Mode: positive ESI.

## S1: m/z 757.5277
- Main peaks: 184.0755, 757.5255 [C42H75N2NaO6P+ precursor]
- Other peaks: 99.0816, 115.0762, 117.0922 [C6H13O2+], 157.1066, 175.1339 [C9H19O3+], 185.0793, 186.1265, 211.1700, 227.1321, 233.1798, 313.1996, 337.1085, 389.2575, 429.3757, 447.2997, 448.2975, 453.2527, 457.3205, 505.3425, 563.3841, 621.4205, 679.4683, 737.5041, 754.4971, 754.5656, 755.5698
-> Ion formula probably C42H75N2NaO6P+. Another ion of the same compound would help confirm this. Elutes at 9.4 min.

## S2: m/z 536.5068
- Main peaks: 262.2554 [C18H32N+], 263.2576
- Other peaks: 236.2393, 250.2551 [C17H32N+], 264.2684 [C18H34N+], 280.2661 [C18H34NO+], 281.2688, 282.2805 [C18H36NO+], 336.8035, 381.8013, 426.7981, 518.4950
-> Tentatively the lipid Cer 34:2;O2 (C34H65NO3, [M+H]+). Elutes at 10.4 min.

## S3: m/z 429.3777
- Main peaks: 175.1136 [C12H15O+], 411.3659 [C29H47O+ (H2O lost)], 429.3770 [C29H49O2+ precursor]
- Other peaks: 95.0863 [C7H11+], 109.1027 [C8H13+], 121.1014 [C9H13+], 123.1183 [C9H15+], 133.1013 [C10H13+], 135.1194, 145.1027 [C11H13+], 147.1178 [C11H15+], 149.0993, 157.1034, 159.1191, 161.0986, 161.1349, 173.1369, 189.1290 [C13H17O+], 201.1658 [C15H21+], 213.1673, 215.1466, 229.1621, 253.1995, 257.1953, 271.2104, 393.3557 [C29H45+ (2 H2O lost)], 394.3600, 412.3709
-> [M+H]+ of C29H48O2; a weak lead is CCC(CCC(C)C1CCC2C3C(=O)C=C4CC(O)CCC4(C)C3CCC12C)C(C)C or something close to it. Class: Steroids and steroid derivatives. Elutes at 9.4 min.
Possible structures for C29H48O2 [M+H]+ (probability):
- 24% CCC(CCC(C)C1CCC2C3C(=O)C=C4CC(O)CCC4(C)C3CCC12C)C(C)C
- 10% 6alpha-hydroxystigmast-4-en-3-one, CCC(CCC(C)C1CCC2C3CC(O)C4=CC(=O)CCC4(C)C3CCC12C)C(C)C
- 5% CCC(CCC(C)C1CCC2C3C(C=O)=C4CC(O)CCC4(C)C3CCC12C)C(C)C
- 61% something else

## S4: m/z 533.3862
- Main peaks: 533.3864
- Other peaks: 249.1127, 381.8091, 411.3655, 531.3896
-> Ion formula probably C30H54NaO6+. Another ion of the same compound would help confirm this. Elutes at 9.4 min.

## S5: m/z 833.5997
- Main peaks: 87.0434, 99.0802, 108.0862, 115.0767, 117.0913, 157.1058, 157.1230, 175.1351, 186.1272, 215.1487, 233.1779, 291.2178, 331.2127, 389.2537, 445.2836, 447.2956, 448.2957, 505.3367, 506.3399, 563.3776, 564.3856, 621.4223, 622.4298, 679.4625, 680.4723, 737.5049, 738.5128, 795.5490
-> Small ions: 87.0434 C4H7O2+. Elutes at 10.1 min.

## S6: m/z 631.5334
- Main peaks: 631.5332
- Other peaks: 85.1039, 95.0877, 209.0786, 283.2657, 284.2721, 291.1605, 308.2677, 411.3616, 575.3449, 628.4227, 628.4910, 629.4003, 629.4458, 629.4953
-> Ion formula probably C38H72NaO5+. Another ion of the same compound would help confirm this. Elutes at 9.6 min.

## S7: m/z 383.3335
- Main peaks: 383.3340 [C27H43O+ precursor]
- Other peaks: 79.0539 [C6H7+], 81.0695 [C6H9+], 93.0694 [C7H9+], 95.0858 [C7H11+], 107.0501 [C7H7O+], 107.0846 [C8H11+], 109.1011 [C8H13+], 121.1031 [C9H13+], 123.1184 [C9H15+], 133.1010 [C10H13+], 135.1163 [C10H15+], 145.1038, 147.0830, 147.1181 [C11H15+], 149.1339 [C11H17+], 157.1047, 159.1196, 160.1231, 161.0990, 175.1115 [C12H15O+], 183.1189 [C14H15+], 199.1511, 211.1483 [C16H19+], 239.1846, 247.2487, 365.3224 [C27H41+ (H2O lost)], 381.3385
-> C27H43O+; most likely C27H42O as [M+H]+. No structure assigned. Class: Steroids and steroid derivatives. Elutes at 10.2 min.
Possible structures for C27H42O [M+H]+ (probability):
- 28% 3,5-cholestadien-7-one, CC(C)CCCC(C)C1CCC2C3C(=O)C=C4C=CCCC4(C)C3CCC12C
- 16% CC(C)CCCC(C)C1CCC2C3=CC=C4CC(=O)CCC4(C)C3CCC21C
- 56% something else

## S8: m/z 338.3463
- Main peaks: 69.0706 [C5H9+], 81.0700 [C6H9+], 83.0856 [C6H11+], 85.1022 [C6H13+], 93.0700 [C7H9+], 95.0853 [C7H11+], 97.0652 [C6H9O+], 97.1014 [C7H13+], 100.0759 [C5H10NO+], 107.0862 [C8H11+], 109.1018 [C8H13+], 111.0813 [C7H11O+], 111.1173 [C8H15+], 114.0920 [C6H12NO+], 121.1026 [C9H13+], 123.1183 [C9H15+], 125.0975 [C8H13O+], 128.1084 [C7H14NO+], 135.1183 [C10H15+], 139.1132 [C9H15O+], 142.1246 [C8H16NO+], 149.1343 [C11H17+], 153.1300, 163.1506, 177.1659 [C13H21+], 303.3067 [C22H39+ (H2O + NH3 lost)], 321.3175 [C22H41O+ (NH3 lost)], 338.3458 [C22H44NO+ precursor]
-> Tentatively the lipid FA 22:1 amide (C22H43NO, [M+H]+). Elutes at 9.2 min.

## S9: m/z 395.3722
- Main peaks: 81.0700 [C6H9+], 95.0856 [C7H11+], 105.0706 [C8H9+], 107.0863 [C8H11+], 109.1021 [C8H13+], 117.0709 [C9H9+], 123.1176 [C9H15+], 131.0870 [C10H11+], 133.1025 [C10H13+], 135.1181 [C10H15+], 145.1032 [C11H13+], 147.1188 [C11H15+], 157.1036, 159.1193, 161.1350, 173.1349, 199.1511, 213.1670, 395.3726
- Other peaks: 91.0546 [C7H7+], 93.0704 [C7H9+], 119.0859 [C9H11+], 121.1024 [C9H13+], 143.0873 [C11H11+], 146.1071, 149.1350, 160.1225, 185.1356
-> Ion formula probably C29H47+. Class: Steroids and steroid derivatives. This scan alone may not settle the call. Elutes at 9.3 min.
Possible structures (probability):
- 13% Ikshusterol, CCC(CCC(C)C1CCC2C3C(O)C=C4CC(O)CCC4(C)C3CCC12C)C(C)C as [M+H-2H2O]+
- 3% Stigmast-4-ene-3,6-diol, CCC(CCC(C)C1CCC2C3CC(O)C4=CC(O)CCC4(C)C3CCC12C)C(C)C as [M+H-2H2O]+
- 3% CCC(CCC(C)C1CCC2C3C=CC4=CC=CCC4(C)C3CCC12C)C(C)C as [M+H]+
- 81% something else

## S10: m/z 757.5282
- Main peaks: 184.0760 [C12H10NO+], 757.5270 [C42H75N2NaO6P+ precursor]
- Other peaks: 99.0808, 115.0751 [C6H11O2+], 117.0936, 157.1049, 175.1372, 185.0765, 186.1257 [C11H17NNa+], 389.2526, 411.3667, 445.2801, 447.2968, 457.3166, 458.3260, 505.3382, 506.3417, 511.4055, 563.3771, 619.4051, 621.4244, 679.4662, 753.5512, 754.5673, 755.5690
-> Ion formula probably C42H75N2NaO6P+. Another ion of the same compound would help confirm this. Elutes at 9.5 min.

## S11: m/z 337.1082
- Main peaks: 337.1085 [C18H18NaO5+ precursor]
- Other peaks: 95.0847, 97.1013 [C7H13+], 107.0861 [C8H11+], 135.1151, 335.1877
-> Ion formula probably C18H18NaO5+. This scan alone may not settle the call. Elutes at 9.7 min.

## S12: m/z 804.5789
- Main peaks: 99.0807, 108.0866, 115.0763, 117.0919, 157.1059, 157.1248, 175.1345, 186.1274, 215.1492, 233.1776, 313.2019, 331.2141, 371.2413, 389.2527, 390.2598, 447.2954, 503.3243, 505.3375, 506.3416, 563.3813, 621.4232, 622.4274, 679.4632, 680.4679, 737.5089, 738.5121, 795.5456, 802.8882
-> Unassigned. Elutes at 9.9 min.

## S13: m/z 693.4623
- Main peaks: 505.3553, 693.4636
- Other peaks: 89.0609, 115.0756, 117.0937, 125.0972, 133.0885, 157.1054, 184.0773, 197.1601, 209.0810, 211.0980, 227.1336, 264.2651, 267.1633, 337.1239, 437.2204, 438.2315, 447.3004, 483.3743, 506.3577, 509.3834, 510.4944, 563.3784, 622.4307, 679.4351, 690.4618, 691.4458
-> Ion formula probably C37H66NaO10+. This scan alone may not settle the call. Elutes at 9.1 min.

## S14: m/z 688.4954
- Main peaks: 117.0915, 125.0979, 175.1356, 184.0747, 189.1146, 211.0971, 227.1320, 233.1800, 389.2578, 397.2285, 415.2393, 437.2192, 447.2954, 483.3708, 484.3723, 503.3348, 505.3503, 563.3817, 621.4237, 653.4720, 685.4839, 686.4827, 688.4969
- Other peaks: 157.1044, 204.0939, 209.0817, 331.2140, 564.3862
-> Small ions: 125.0979 C8H13O+. Elutes at 9.1 min.

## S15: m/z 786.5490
- Main peaks: 786.5485 [C44H78NNaO7P+ precursor]
- Other peaks: 99.0816 [C6H11O+], 115.0771 [C6H11O2+], 117.0916 [C6H13O2+], 157.1069, 167.1456, 175.1359, 184.0757, 186.1259, 233.1776, 260.2411, 276.2357 [C18H30NO+], 294.2485, 313.2038, 331.2121, 389.2544, 447.2968, 505.3381, 563.3832, 586.5228, 588.5406, 604.5342, 621.4224, 622.4271, 679.4665, 737.5057, 783.5991, 784.5987
-> Ion formula probably C44H78NNaO7P+. Another ion of the same compound would help confirm this. Elutes at 9.7 min.

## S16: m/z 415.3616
- Main peaks: 175.1141, 397.3505 [C28H45O+ (H2O lost)], 415.3619 [C28H47O2+ precursor]
- Other peaks: 81.0709 [C6H9+], 95.0867 [C7H11+], 97.1033, 107.0857 [C8H11+], 109.1016 [C8H13+], 123.1193, 131.0860 [C10H11+], 135.1182 [C10H15+], 137.1341 [C10H17+], 145.1027 [C11H13+], 147.1188 [C11H15+], 149.1353, 157.1033, 159.1188 [C12H15+], 161.1000, 163.1137 [C11H15O+], 173.1351, 177.1285 [C12H17O+], 199.1498 [C15H19+], 215.1460, 229.1597 [C16H21O+], 257.1922 [C18H25O+], 299.2758 [C22H35+], 379.3388 [C28H43+ (2 H2O lost)], 398.3534
-> C28H47O2+; most likely C28H46O2 as [M+H]+. No structure assigned. Class: Steroids and steroid derivatives. This scan alone may not settle the call. Elutes at 9.2 min.
Possible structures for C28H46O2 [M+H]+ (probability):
- 12% CC(C)C(C)CCC(C)C1CCC2C3C(C=O)=C4CC(O)CCC4(C)C3CCC12C
- 7% CC(CCCC(C)(C)C)C1CCC2C3C(=O)C=C4CC(O)CCC4(C)C3CCC12C
- 5% 7-Ketocampesterol, CC(C)C(C)CCC(C)C1CCC2C3C(=O)C=C4CC(O)CCC4(C)C3CCC12C
- 76% something else

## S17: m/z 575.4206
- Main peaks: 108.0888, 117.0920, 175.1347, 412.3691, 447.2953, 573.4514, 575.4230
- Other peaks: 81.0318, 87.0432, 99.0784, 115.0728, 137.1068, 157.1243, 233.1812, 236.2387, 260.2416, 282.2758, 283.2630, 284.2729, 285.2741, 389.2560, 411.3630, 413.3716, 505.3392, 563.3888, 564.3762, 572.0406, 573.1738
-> Small ions: 157.1243 C9H17O2+, 87.0432 C4H7O2+. Elutes at 10.3 min.

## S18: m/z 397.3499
- Main peaks: 95.0854 [C7H11+], 109.1023 [C8H13+], 133.1028 [C10H13+], 135.1184 [C10H15+], 145.1029 [C11H13+], 147.1169 [C11H15+], 159.1191, 161.0969 [C11H13O+], 163.1488 [C12H19+], 175.1135 [C12H15O+], 200.2029, 261.2596 [C19H33+], 397.3484 [C28H45O+ precursor]
- Other peaks: 81.0699 [C6H9+], 93.0713 [C7H9+], 97.0643 [C6H9O+], 105.0693 [C8H9+], 107.0847 [C8H11+], 119.0870 [C9H11+], 121.1021 [C9H13+], 149.1347, 157.1024 [C12H13+], 161.1354, 163.1142, 172.1706, 228.2337, 256.2673, 395.3683
-> Ion formula probably C28H45O+. Elutes at 10.3 min.

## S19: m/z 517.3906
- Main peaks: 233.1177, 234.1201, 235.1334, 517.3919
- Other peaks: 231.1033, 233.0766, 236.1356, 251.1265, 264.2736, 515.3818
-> C30H54NaO5+; most likely C30H54O5 as [M+Na]+. No structure assigned. This scan alone may not settle the call. Elutes at 9.8 min.

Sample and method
Sample origin: Homo sapiens
Acquired on: maXis
Study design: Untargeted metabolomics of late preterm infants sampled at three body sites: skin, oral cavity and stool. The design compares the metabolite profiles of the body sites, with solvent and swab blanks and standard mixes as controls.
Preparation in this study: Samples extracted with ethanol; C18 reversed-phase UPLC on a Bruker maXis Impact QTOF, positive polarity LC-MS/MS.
Material: feces
Method: C18 RP-UPLC maXis Impact positive mode
Clinical group: healthy late preterm infant
Accession: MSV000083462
